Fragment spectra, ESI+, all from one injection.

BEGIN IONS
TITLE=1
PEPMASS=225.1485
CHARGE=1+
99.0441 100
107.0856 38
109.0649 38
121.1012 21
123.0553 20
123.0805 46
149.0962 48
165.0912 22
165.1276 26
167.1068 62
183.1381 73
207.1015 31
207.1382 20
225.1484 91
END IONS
C13H21O3+; most likely C13H20O3 as [M+H]+. No structure assigned. Estimated probability 0.78. Retention 589 s.
Fragment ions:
- 99.0441 = C5H7O2+
- 107.0856 = C8H11+
- 109.0649 = C7H9O+
- 121.1012 = C9H13+
- 123.0805 = C8H11O+
- 149.0962 = C10H13O+ loss of C3H8O2
- 165.0912 = C10H13O2+ loss of C3H8O
- 165.1276 = C11H17O+ loss of C2H4O2
- 167.1068 = C10H15O2+ loss of C3H6O
- 183.1381 = C11H19O2+ loss of C2H2O
- 207.1382 = C13H19O2+ loss of H2O
- 225.1484 = C13H21O3+ (precursor)

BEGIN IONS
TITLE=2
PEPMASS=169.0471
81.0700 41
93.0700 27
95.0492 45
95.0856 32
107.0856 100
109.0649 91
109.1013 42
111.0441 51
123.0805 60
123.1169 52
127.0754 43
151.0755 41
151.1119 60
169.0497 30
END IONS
Ion formula probably C6H10NaO4+. The call may need more than this one scan. Much of the strong signal is not assigned to this ion. Retention 594 s.

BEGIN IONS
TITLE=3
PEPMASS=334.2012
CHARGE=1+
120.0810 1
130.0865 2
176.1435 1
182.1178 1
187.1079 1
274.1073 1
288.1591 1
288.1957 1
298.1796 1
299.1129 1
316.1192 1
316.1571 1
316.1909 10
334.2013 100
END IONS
Tentatively Drotebanol, COc1ccc2c(c1OC)C13CCN(C)C(C2)C1(O)CCC(O)C3 (C19H27NO4, [M+H]+). Estimated probability 0.50. Retention 594 s.
Candidates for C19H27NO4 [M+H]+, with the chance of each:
- Drotebanol, COc1ccc2c(c1OC)C13CCN(C)C(C2)C1(O)CCC(O)C3: 0.50
- C=C1CC(O)C2C(OC(=O)C2N2CCCCC2)C2C(C)C(=O)CC12: 0.06
- not listed: 0.44
Fragment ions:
- 120.0810 = C8H10N+
- 130.0865 = C6H12NO2+
- 176.1435 = C12H18N+
- 182.1178 = C10H16NO2+
- 288.1591 = C17H22NO3+ loss of C2H6O
- 288.1957 = C18H26NO2+ loss of CH2O2
- 298.1796 = C19H24NO2+ loss of 2 H2O
- 316.1909 = C19H26NO3+ loss of H2O
- 334.2013 = C19H28NO4+ (precursor)

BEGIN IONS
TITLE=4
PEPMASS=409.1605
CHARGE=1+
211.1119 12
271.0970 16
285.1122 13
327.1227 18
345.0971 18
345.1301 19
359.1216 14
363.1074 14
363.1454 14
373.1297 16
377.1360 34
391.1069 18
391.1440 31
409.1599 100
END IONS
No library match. No confident formula. Retention 595 s.

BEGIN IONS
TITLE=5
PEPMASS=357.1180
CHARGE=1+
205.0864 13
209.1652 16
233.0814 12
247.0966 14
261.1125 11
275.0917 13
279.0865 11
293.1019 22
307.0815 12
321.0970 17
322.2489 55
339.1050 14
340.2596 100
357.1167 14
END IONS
C16H21O9+; most likely C16H20O9 as [M+H]+. No structure assigned. Retention 595 s.

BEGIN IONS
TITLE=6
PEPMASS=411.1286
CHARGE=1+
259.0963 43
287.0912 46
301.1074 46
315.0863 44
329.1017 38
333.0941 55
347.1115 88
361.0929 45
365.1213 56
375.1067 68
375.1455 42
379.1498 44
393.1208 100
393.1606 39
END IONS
C19H23O10+; most likely C19H22O10 as [M+H]+. No structure assigned. Estimated probability 0.87. Retention 598 s.
Fragment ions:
- 259.0963 = C15H15O4+
- 287.0912 = C16H15O5+
- 301.1074 = C17H17O5+
- 315.0863 = C17H15O6+ loss of C2H8O4
- 329.1017 = C18H17O6+ loss of CH6O4
- 361.0929 = C18H17O8+ loss of CH6O2
- 375.1067 = C19H19O8+ loss of 2 H2O

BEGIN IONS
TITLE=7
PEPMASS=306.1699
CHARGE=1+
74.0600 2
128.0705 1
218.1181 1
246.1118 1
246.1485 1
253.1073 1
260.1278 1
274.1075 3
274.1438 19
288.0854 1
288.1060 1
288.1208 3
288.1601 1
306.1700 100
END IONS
Ion formula probably C17H24NO4+. Estimated probability 0.86. Retention 601 s.
Fragment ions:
- 74.0600 = C3H8NO+
- 128.0705 = C6H10NO2+
- 218.1181 = C13H16NO2+ loss of C4H8O2
- 246.1118 = C14H16NO3+ loss of C3H8O
- 246.1485 = C15H20NO2+ loss of C2H4O2
- 260.1278 = C15H18NO3+ loss of C2H6O
- 274.1438 = C16H20NO3+ loss of CH4O
- 288.1601 = C17H22NO3+ loss of H2O
- 306.1700 = C17H24NO4+ (precursor)

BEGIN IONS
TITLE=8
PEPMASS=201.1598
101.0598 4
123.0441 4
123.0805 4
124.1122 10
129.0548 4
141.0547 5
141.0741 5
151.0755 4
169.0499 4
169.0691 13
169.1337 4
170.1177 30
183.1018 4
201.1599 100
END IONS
Ion formula probably C10H21N2O2+. Estimated probability 0.82. Retention 605 s.
Fragment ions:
- 101.0598 = C5H9O2+
- 123.0805 = C8H11O+ loss of C2H10N2O
- 124.1122 = C8H14N+ loss of C2H7NO2
- 169.1337 = C9H17N2O+ loss of CH4O
- 170.1177 = C9H16NO2+ loss of CH5N
- 201.1599 = C10H21N2O2+ (precursor)

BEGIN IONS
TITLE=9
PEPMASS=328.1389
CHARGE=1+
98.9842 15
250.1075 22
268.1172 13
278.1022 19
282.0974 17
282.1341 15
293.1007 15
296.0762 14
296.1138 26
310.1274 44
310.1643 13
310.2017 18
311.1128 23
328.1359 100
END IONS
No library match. No confident formula. Neutral losses: NH3 to 311.1128, H2O to 310.1274, CH4O to 296.1138, C2H6O to 282.0974. Retention 605 s.

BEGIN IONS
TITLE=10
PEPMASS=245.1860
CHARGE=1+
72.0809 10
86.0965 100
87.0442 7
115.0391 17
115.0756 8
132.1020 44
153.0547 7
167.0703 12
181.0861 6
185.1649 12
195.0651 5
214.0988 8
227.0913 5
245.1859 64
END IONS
C12H25N2O3+; most likely C12H24N2O3 as [M+H]+. No structure assigned. Estimated probability 0.89. Retention 606 s.
Candidates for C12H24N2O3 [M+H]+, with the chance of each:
- H-Leu-Ile-OH, CCC(C)C(NC(=O)C(N)CC(C)C)C(=O)O: 0.13
- not listed: 0.87
Fragment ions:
- 72.0809 = C4H10N+
- 86.0965 = C5H12N+
- 87.0442 = C4H7O2+
- 115.0391 = C5H7O3+
- 115.0756 = C6H11O2+
- 132.1020 = C6H14NO2+
- 185.1649 = C10H21N2O+ loss of C2H4O2
- 245.1859 = C12H25N2O3+ (precursor)

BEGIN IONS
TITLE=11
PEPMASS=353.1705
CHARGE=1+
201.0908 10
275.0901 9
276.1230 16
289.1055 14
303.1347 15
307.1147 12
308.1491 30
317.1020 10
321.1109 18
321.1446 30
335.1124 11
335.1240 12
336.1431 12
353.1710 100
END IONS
Ion formula probably C17H25N2O6+. Estimated probability 0.56. Retention 608 s.
Fragment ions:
- 201.0908 = C13H13O2+
- 276.1230 = C15H18NO4+ loss of C2H7NO2
- 303.1347 = C16H19N2O4+ loss of CH6O2
- 308.1491 = C16H22NO5+ loss of CH3NO
- 321.1446 = C16H21N2O5+ loss of CH4O
- 353.1710 = C17H25N2O6+ (precursor)

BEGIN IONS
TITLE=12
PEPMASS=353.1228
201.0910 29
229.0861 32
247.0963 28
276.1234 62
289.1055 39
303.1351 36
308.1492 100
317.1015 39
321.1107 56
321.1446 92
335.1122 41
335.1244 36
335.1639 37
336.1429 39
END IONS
Ion formula probably C17H21O8+. Retention 608 s.

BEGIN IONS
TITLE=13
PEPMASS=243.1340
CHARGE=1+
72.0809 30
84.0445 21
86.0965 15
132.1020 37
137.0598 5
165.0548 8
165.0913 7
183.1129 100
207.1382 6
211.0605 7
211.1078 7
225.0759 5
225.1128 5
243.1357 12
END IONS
C11H19N2O4+; most likely C11H18N2O4 as [M+H]+. No structure assigned. Estimated probability 0.71. Retention 610 s.
Fragment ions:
- 72.0809 = C4H10N+
- 84.0445 = C4H6NO+
- 86.0965 = C5H12N+
- 132.1020 = C6H14NO2+
- 137.0598 = C8H9O2+
- 165.0548 = C9H9O3+ loss of C2H10N2O
- 165.0913 = C10H13O2+ loss of CH6N2O2
- 183.1129 = C9H15N2O2+ loss of C2H4O2
- 211.1078 = C10H15N2O3+ loss of CH4O
- 243.1357 = C11H19N2O4+ (precursor)

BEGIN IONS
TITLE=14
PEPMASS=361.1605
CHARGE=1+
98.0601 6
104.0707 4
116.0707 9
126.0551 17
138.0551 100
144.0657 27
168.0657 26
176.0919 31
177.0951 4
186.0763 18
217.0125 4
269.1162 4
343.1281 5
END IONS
Ion formula probably C15H25N2O8+. Estimated probability 0.62. Retention 611 s.
Candidates, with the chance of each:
- COC(=O)C(C)NC(=O)C(C)OC1C(O)C2COC(O2)C1NC(C)=O as [M+H]+ (in silico): 0.09
- COC(=O)C(C)NC(=O)C(C)OC1C(O)C(CO)OC(O)C1NC(C)=O as [M+H-H2O]+ (in silico): 0.04
- not listed: 0.87
Fragment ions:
- 98.0601 = C5H8NO+
- 104.0707 = C4H10NO2+
- 116.0707 = C5H10NO2+
- 126.0551 = C6H8NO2+
- 138.0551 = C7H8NO2+
- 144.0657 = C6H10NO3+
- 168.0657 = C8H10NO3+
- 176.0919 = C7H14NO4+
- 186.0763 = C8H12NO4+

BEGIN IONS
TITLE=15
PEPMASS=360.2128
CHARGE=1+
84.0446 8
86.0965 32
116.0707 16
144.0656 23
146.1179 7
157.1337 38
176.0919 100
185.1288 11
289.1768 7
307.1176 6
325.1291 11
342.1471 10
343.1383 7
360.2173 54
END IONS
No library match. Ranked ion formulas (unconfirmed): C16H30N3O6+ (73% of fragment height). Neutral losses: C8H13NO5 to 157.1337. By mass alone: 157.1337 C8H17N2O+, 146.1179 C7H16NO2+, 144.0656 C6H10NO3+, 116.0707 C5H10NO2+, 86.0965 C5H12N+, 84.0446 C4H6NO+. Retention 613 s.

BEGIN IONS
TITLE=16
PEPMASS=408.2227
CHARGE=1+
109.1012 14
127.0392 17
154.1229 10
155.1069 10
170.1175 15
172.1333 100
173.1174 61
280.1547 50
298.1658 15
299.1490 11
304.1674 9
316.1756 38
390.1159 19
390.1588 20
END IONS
Ion formula probably C18H34NO9+. Estimated probability 0.56. Retention 615 s.
Fragment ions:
- 109.1012 = C8H13+
- 127.0392 = C6H7O3+
- 154.1229 = C9H16NO+
- 155.1069 = C9H15O2+
- 170.1175 = C9H16NO2+
- 172.1333 = C9H18NO2+
- 173.1174 = C9H17O3+
- 280.1547 = C15H22NO4+
- 298.1658 = C15H24NO5+
- 299.1490 = C15H23O6+
- 316.1756 = C15H26NO6+ loss of C3H8O3

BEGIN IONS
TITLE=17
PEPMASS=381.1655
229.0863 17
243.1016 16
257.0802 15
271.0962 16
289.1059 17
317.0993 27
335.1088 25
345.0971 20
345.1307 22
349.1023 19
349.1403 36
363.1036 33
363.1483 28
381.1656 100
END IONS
Reads as calcium adduct ion (CaC12H32NO8Na+). Estimated probability 0.65. Retention 615 s.

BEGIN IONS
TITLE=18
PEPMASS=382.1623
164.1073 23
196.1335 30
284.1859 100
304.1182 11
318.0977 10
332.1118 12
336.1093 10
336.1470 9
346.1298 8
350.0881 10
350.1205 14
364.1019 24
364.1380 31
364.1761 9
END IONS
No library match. No confident formula. Neutral losses: H3PO4 to 284.1859. By mass alone: 164.1073 C10H14NO+. Retention 615 s.

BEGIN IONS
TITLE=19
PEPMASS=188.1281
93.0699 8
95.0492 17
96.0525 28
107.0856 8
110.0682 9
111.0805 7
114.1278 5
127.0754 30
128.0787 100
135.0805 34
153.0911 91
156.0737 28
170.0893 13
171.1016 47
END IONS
C9H18NO3+; most likely C9H14O3 as [M+NH4]+. No structure assigned. Estimated probability 0.99. Retention 620 s.
Fragment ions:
- 93.0699 = C7H9+ loss of C2H9NO3
- 95.0492 = C6H7O+ loss of C3H11NO2
- 107.0856 = C8H11+ loss of CH7NO3
- 111.0805 = C7H11O+ loss of C2H7NO2
- 127.0754 = C7H11O2+ loss of C2H7NO
- 135.0805 = C9H11O+ loss of 2 H2O + NH3
- 153.0911 = C9H13O2+ loss of H2O + NH3
- 171.1016 = C9H15O3+ loss of NH3

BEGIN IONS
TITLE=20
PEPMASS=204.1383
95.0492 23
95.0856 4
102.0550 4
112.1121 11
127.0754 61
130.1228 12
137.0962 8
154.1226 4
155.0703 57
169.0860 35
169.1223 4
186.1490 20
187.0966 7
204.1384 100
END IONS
Ion formula probably C13H18NO+. Another ion of the same compound would help confirm this. Much of the strong signal is not assigned to this ion. Retention 621 s.

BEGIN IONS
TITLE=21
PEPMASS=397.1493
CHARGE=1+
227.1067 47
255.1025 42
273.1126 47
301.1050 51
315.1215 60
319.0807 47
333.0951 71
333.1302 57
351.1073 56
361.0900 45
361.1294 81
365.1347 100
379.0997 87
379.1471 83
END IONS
C19H25O9+; most likely C19H24O9 as [M+H]+. No structure assigned. Estimated probability 0.97. Retention 622 s.
Fragment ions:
- 227.1067 = C15H15O2+
- 255.1025 = C16H15O3+
- 273.1126 = C16H17O4+
- 319.0807 = C16H15O7+ loss of C3H10O2
- 351.1073 = C17H19O8+ loss of C2H6O
- 361.1294 = C19H21O7+ loss of 2 H2O

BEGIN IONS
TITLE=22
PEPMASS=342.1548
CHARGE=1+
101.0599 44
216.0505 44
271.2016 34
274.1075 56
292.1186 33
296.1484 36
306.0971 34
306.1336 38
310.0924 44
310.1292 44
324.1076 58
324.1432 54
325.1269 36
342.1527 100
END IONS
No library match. No confident formula. Neutral losses: CH4O to 310.1292, 2 H2O to 306.1336, CH2O2 to 296.1484. By mass alone: 101.0599 C5H9O2+. Retention 625 s.

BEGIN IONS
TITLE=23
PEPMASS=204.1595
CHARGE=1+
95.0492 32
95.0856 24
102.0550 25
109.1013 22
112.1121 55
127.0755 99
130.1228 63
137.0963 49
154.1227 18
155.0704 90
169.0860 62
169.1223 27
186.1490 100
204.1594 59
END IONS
C10H22NO3+; most likely C10H21NO3 as [M+H]+. No structure assigned. Estimated probability 0.86. Retention 625 s.
Fragment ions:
- 95.0492 = C6H7O+
- 95.0856 = C7H11+
- 102.0550 = C4H8NO2+
- 109.1013 = C8H13+ loss of C2H9NO3
- 112.1121 = C7H14N+ loss of C3H8O3
- 127.0755 = C7H11O2+ loss of C3H11NO
- 130.1228 = C7H16NO+ loss of C3H6O2
- 137.0963 = C9H13O+ loss of CH9NO2
- 154.1227 = C9H16NO+ loss of CH6O2
- 169.1223 = C10H17O2+ loss of H2O + NH3
- 186.1490 = C10H20NO2+ loss of H2O
- 204.1594 = C10H22NO3+ (precursor)

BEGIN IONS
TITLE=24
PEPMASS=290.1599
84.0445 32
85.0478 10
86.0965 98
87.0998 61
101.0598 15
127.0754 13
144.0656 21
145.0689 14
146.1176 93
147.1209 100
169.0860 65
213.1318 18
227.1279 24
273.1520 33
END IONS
Ion formula probably C13H24NO6+. Estimated probability 0.75. Retention 628 s.
Fragment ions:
- 84.0445 = C4H6NO+
- 86.0965 = C5H12N+
- 101.0598 = C5H9O2+
- 127.0754 = C7H11O2+
- 144.0656 = C6H10NO3+
- 146.1176 = C7H16NO2+
- 169.0860 = C9H13O3+
- 227.1279 = C12H19O4+ loss of CH5NO2

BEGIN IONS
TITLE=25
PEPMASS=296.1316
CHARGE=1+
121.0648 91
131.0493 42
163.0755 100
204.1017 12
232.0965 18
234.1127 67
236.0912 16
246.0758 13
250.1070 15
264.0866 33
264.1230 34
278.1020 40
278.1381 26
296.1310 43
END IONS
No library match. Ranked ion formulas (unconfirmed): C15H22NO3S+ (49% of fragment height). Top candidate: [M+H]+ of C15H21NO3S. Assuming C15H22NO3S+: assigned ions: 234.1127 C13H16NO3+, 232.0965 C13H14NO3+, 204.1017 C12H14NO2+, 163.0755 C10H11O2+, 131.0493 C9H7O+, 121.0648 C8H9O+. Retention 630 s.

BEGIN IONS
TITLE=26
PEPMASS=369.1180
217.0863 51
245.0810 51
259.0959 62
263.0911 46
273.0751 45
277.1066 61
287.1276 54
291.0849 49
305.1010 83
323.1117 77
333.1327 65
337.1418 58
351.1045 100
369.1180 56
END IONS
C17H21O9+; most likely C17H20O9 as [M+H]+. No structure assigned. Estimated probability 0.77. Retention 631 s.
Fragment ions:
- 217.0863 = C13H13O3+
- 245.0810 = C14H13O4+
- 259.0959 = C15H15O4+
- 263.0911 = C14H15O5+
- 273.0751 = C15H13O5+ loss of C2H8O4
- 277.1066 = C15H17O5+ loss of C2H4O4
- 369.1180 = C17H21O9+ (precursor)

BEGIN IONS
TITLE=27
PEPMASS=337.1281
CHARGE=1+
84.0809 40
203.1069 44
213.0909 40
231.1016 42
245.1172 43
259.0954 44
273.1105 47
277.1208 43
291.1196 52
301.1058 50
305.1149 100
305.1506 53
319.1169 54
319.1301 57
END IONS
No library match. No confident formula. Neutral losses: H2O to 319.1169. By mass alone: 84.0809 C5H10N+. Retention 632 s.

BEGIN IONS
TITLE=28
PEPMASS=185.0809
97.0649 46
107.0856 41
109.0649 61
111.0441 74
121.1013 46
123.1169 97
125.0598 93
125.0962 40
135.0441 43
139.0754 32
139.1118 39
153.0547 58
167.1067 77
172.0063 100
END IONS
Ion formula C9H13O4+; adduct and structure open. Estimated probability 0.99. Retention 633 s.
Fragment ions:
- 97.0649 = C6H9O+ loss of C3H4O3
- 107.0856 = C8H11+ loss of CH2O4
- 109.0649 = C7H9O+ loss of C2H4O3
- 111.0441 = C6H7O2+ loss of C3H6O2
- 125.0598 = C7H9O2+ loss of C2H4O2
- 135.0441 = C8H7O2+ loss of CH6O2
- 139.0754 = C8H11O2+ loss of CH2O2
- 153.0547 = C8H9O3+ loss of CH4O

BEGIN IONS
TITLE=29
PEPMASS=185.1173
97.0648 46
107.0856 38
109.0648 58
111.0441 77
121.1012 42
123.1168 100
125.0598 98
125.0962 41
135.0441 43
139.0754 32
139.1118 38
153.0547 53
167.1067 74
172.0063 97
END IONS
C10H17O3+; most likely C10H16O3 as [M+H]+. No structure assigned. Estimated probability 0.85. Retention 633 s.
Fragment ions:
- 97.0648 = C6H9O+ loss of C4H8O2
- 107.0856 = C8H11+ loss of C2H6O3
- 109.0648 = C7H9O+ loss of C3H8O2
- 111.0441 = C6H7O2+ loss of C4H10O
- 121.1012 = C9H13+ loss of CH2O2 + H2O
- 123.1168 = C9H15+ loss of CH2O3
- 125.0598 = C7H9O2+ loss of C3H8O
- 125.0962 = C8H13O+ loss of C2H4O2
- 139.0754 = C8H11O2+ loss of C2H6O
- 139.1118 = C9H15O+ loss of CH2O2
- 167.1067 = C10H15O2+ loss of H2O

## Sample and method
Listed for the study as a whole: Synechococcus, environmental samples
Acquired on: Q Exactive HF
Preparation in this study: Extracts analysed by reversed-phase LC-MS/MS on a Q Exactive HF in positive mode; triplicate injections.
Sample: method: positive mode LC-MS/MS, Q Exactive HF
Project: DOM Interlab-LCMS 2021 - Lab24
Repository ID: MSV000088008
